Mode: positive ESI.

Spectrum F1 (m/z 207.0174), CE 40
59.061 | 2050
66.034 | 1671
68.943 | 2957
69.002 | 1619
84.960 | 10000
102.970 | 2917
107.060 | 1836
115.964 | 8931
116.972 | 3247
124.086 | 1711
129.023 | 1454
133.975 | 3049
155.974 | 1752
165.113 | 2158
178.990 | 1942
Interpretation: Likely inorganic or metal-containing ion. RT = 15.0 min

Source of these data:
Organism or sample type: Canis lupus familiaris
Mass spectrometer: Thermo Q Exactive Orbitrap
Material: serum
Run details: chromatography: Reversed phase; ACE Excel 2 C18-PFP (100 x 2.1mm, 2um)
Data set: Canine Diabetes - Preliminary Evaluation of Testing Methods
